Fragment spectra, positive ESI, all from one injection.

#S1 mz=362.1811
[349.6753, 0.04] / [345.1547, 0.87] "C16H25O8+ (loss of NH3)"
[281.1388, 0.06] "C15H21O5+ (loss of CH7NO3)" / [267.1229, 0.09] "C14H19O5+ (loss of C2H9NO3)"
[259.1192, 0.10] / [244.2517, 0.04]
[241.1080, 0.08] "C12H17O5+ (loss of C4H11NO3)" / [217.1070, 0.15] "C10H17O5+ (loss of C6H11NO3)"
[173.0812, 0.34] "C8H13O4+ (loss of C8H15NO4)" / [167.1426, 0.05] "C11H19O+ (loss of C5H9NO7)"
[167.1061, 0.04] "C10H15O2+ (loss of C6H13NO6)" / [165.0898, 0.04]
[155.0704, 1.00] "C8H11O3+" / [147.1170, 0.04] "C11H15+"
[143.0704, 0.18] "C7H11O3+" / [111.0442, 0.06] "C6H7O2+"
[109.1014, 0.04] "C8H13+" / [97.0651, 0.05] "C6H9O+"
[95.0492, 0.04] / [93.0698, 0.06] "C7H9+"
[87.0442, 0.11] "C4H7O2+" / [83.0492, 0.08] "C5H7O+"
ID: [M+NH4]+ of C16H24O8; best candidate, uncertain: 1,4,11,14-tetraoxacycloicosane-5,10,15,20-tetrone, O=C1CCCCC(=O)OCCOC(=O)CCCCC(=O)OCCO1. Class: Carboxylic acids and derivatives. Observed at 8.3 min.
Candidates for C16H24O8 [M+NH4]+, with the chance of each: 1,4,11,14-tetraoxacycloicosane-5,10,15,20-tetrone, O=C1CCCCC(=O)OCCOC(=O)CCCCC(=O)OCCO1 (0.50); 1,6,11,16-tetraoxacycloicosane-2,5,12,15-tetrone, O=C1CCC(=O)OCCCCOC(=O)CCC(=O)OCCCCO1 (0.03); something else (0.47)

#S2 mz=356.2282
[356.2272, 0.23] "C15H34NO8+ (precursor)" / [339.1448, 0.12]
[339.1075, 0.05] / [324.2018, 0.04]
[321.1343, 0.15] / [321.0968, 0.06]
[303.1601, 0.04] / [303.1234, 0.10]
[293.1347, 0.05] / [293.1075, 0.04]
[275.1287, 0.08] / [257.1176, 0.06]
[229.1220, 0.04] / [219.1222, 0.10]
[175.0967, 0.06] "C8H15O4+ (loss of C7H19NO4)" / [133.0863, 0.05] "C6H13O3+"
[131.0704, 0.22] "C6H11O3+" / [117.0547, 0.05] "C5H9O3+"
[113.0599, 0.08] "C6H9O2+" / [99.0443, 0.05] "C5H7O2+"
[89.0599, 0.11] "C4H9O2+" / [87.0443, 1.00] "C4H7O2+"
ID: C15H34NO8+; most likely C15H30O8 as [M+NH4]+. No structure assigned. Observed at 4.4 min.

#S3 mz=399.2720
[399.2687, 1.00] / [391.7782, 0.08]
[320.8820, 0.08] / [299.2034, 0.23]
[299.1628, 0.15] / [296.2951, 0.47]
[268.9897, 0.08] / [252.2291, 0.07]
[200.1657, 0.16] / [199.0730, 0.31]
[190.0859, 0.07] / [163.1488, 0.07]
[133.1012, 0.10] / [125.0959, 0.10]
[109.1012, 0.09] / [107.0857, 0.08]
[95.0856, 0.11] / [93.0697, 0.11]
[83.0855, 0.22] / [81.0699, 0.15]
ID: Composition C20H40NaO6+; not identified further. This ion alone may not settle the call. Observed at 10.9 min.

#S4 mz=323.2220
[323.2196, 0.28] "C19H31O4+ (precursor)" / [305.2129, 0.21]
[287.1997, 0.27] / [277.2162, 0.27] "C18H29O2+ (loss of CH2O2)"
[259.2061, 1.00] "C18H27O+ (loss of CH2O2 + H2O)" / [241.1951, 0.33] "C18H25+ (loss of CH6O4)"
[230.1472, 0.12] / [188.1365, 0.75]
[187.1331, 0.42] "C10H19O3+ (loss of C9H12O)" / [185.1323, 0.10]
[173.1326, 0.93] "C13H17+ (loss of C6H14O4)" / [164.1366, 0.11]
[163.1325, 0.11] "C8H19O3+ (loss of C11H12O)" / [161.1328, 0.10] "C12H17+ (loss of C7H14O4)"
[159.1169, 0.12] "C12H15+ (loss of C7H16O4)" / [145.1013, 0.14] "C11H13+ (loss of C8H18O4)"
[121.1015, 0.24] "C9H13+" / [113.0962, 0.34] "C7H13O+"
[107.0856, 0.12] "C8H11+" / [107.0702, 0.09] "C4H11O3+"
[95.0857, 0.35] "C7H11+" / [81.0700, 0.10] "C6H9+"
ID: C19H31O4+; most likely C19H30O4 as [M+H]+. No structure assigned. Observed at 9.2 min.

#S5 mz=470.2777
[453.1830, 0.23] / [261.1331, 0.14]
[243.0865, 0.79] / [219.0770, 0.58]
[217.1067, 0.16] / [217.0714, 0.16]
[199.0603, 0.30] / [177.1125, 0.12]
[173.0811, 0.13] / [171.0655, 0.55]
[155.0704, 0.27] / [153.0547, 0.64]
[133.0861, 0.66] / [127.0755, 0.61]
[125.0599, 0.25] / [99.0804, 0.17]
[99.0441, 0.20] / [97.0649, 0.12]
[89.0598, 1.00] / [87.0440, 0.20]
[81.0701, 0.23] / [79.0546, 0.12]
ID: Low-mass fragments fit 173.0811 C8H13O4+, 171.0655 C8H11O4+, 155.0704 C8H11O3+, 153.0547 C8H9O3+, 133.0861 C6H13O3+, 127.0755 C7H11O2+, 125.0599 C7H9O2+, 99.0804 C6H11O+, 99.0441 C5H7O2+, 97.0649 C6H9O+, 89.0598 C4H9O2+, 87.0440 C4H7O2+, 81.0701 C6H9+, 79.0546 C6H7+. Often a marker: 133.0861 (polyethylene glycol unit), 89.0598 (polyethylene glycol unit); isomers are possible. Formula candidates: C21H44NO8S+, score 0.09. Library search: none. Observed at 6.8 min.

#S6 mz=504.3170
[469.2804, 1.00] "C25H41O8+ (loss of H2O + NH3)" / [425.2550, 0.09] "C23H37O7+ (loss of C2H9NO2)"
[407.2435, 0.08] "C23H35O6+ (loss of C2H11NO3)" / [385.1865, 0.21]
[381.2269, 0.10] / [363.2172, 0.14]
[337.2033, 0.07] / [319.1910, 0.12]
[293.1754, 0.11] / [275.1649, 0.31] "C17H23O3+"
[235.0960, 0.08] "C13H15O4+" / [231.1384, 0.50] "C15H19O2+"
[177.1125, 0.09] "C8H17O4+" / [165.0913, 0.17] "C10H13O2+"
[165.0551, 0.17] "C9H9O3+" / [155.1071, 0.10] "C9H15O2+"
[147.0443, 0.64] "C9H7O2+" / [133.0860, 0.34] "C6H13O3+"
[129.0909, 0.18] "C7H13O2+" / [121.0649, 0.22] "C8H9O+"
[93.0702, 0.10] "C7H9+" / [89.0598, 0.54] "C4H9O2+"
ID: C25H46NO9+; most likely C25H42O9 as [M+NH4]+. No structure assigned. Observed at 7.9 min.

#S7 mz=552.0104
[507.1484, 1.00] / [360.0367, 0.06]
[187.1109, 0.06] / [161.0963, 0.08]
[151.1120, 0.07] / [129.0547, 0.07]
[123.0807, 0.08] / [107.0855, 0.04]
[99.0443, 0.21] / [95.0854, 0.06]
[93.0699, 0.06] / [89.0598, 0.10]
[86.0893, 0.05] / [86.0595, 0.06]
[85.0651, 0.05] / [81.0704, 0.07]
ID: Low-mass fragments fit 151.1120 C10H15O+, 129.0547 C6H9O3+, 123.0807 C8H11O+, 99.0443 C5H7O2+, 95.0854 C7H11+, 93.0699 C7H9+, 89.0598 C4H9O2+, 81.0704 C6H9+. No confident formula. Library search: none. Observed at 9.5 min.

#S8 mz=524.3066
[489.2719, 0.15] / [301.1391, 0.06]
[297.3260, 0.05] / [294.2051, 0.15]
[292.7454, 0.05] / [289.3306, 0.06]
[171.1024, 0.07] "C9H15O3+" / [135.0807, 0.05] "C9H11O+"
[133.0860, 0.15] "C6H13O3+" / [107.0855, 0.05] "C8H11+"
[99.0812, 0.07] "C6H11O+" / [99.0442, 1.00] "C5H7O2+"
[89.0598, 0.25] "C4H9O2+" / [83.0854, 0.05] "C6H11+"
[81.0701, 0.07] "C6H9+"
ID: Ion formula probably C24H46NO11+. Observed at 8.1 min.

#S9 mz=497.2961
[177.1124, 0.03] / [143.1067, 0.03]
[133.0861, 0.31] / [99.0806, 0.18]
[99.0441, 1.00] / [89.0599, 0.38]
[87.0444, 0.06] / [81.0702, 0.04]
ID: Formula candidates: C23H45O11+, score 0.90. Top candidate: [M+H]+ of C23H44O11. Assuming C23H45O11+: fragment formulas: 133.0861 C6H13O3+, 99.0806 C6H11O+, 99.0441 C5H7O2+, 89.0599 C4H9O2+, 87.0444 C4H7O2+. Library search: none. Observed at 6.6 min.

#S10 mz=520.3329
[467.2862, 0.05] "C22H43O10+ (loss of 2 H2O + NH3)" / [217.1431, 0.04] "C11H21O4+"
[187.1329, 0.03] / [177.1124, 0.17] "C8H17O4+"
[175.0967, 0.07] "C8H15O4+" / [173.1172, 0.03]
[157.0866, 0.03] / [133.0861, 0.69] "C6H13O3+"
[131.0705, 0.17] "C6H11O3+" / [113.0598, 0.16] "C6H9O2+"
[99.0805, 0.06] "C6H11O+" / [99.0441, 0.04] "C5H7O2+"
[95.0490, 0.06] "C6H7O+" / [89.0599, 0.72] "C4H9O2+"
[87.0443, 1.00] "C4H7O2+" / [85.0649, 0.05] "C5H9O+"
[81.0700, 0.03]
ID: Likely undecaethylene glycol, OCCOCCOCCOCCOCCOCCOCCOCCOCCOCCOCCO or a close isomer (C22H46O12, [M+NH4]+). Class: Organooxygen compounds. Observed at 5.0 min.
Candidates for C22H46O12 [M+NH4]+, with the chance of each: undecaethylene glycol, OCCOCCOCCOCCOCCOCCOCCOCCOCCOCCOCCO (0.18); something else (0.82)

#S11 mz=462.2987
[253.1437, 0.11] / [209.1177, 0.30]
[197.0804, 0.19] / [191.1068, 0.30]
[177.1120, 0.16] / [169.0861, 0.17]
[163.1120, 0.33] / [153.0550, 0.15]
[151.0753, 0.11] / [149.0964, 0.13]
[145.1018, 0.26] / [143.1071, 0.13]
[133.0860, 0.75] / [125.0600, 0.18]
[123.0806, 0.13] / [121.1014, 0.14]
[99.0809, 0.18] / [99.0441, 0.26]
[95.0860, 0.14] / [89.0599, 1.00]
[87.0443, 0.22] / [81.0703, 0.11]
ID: Formula candidates: C23H45NO6P+, score 0.51. Top candidate: [M+H]+ of C23H44NO6P. Assuming C23H45NO6P+: peaks explained: 209.1177 C12H17O3+, 191.1068 C12H15O2+, 169.0861 C9H13O3+, 163.1120 C11H15O+, 153.0550 C8H9O3+, 151.0753 C9H11O2+, 149.0964 C10H13O+, 145.1018 C11H13+, 143.1071 C8H15O2+, 125.0600 C7H9O2+, 123.0806 C8H11O+, 121.1014 C9H13+, 99.0809 C6H11O+, 99.0441 C5H7O2+, 95.0860 C7H11+, 87.0443 C4H7O2+, 81.0703 C6H9+. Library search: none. Observed at 7.3 min.

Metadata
Source given for the study: environmental samples
MS platform: Q Exactive
Material: reef water dissolved organic matter
Setting: coral reef
Dataset: Moorea2021 Diel PearlJam Recharge
Accession: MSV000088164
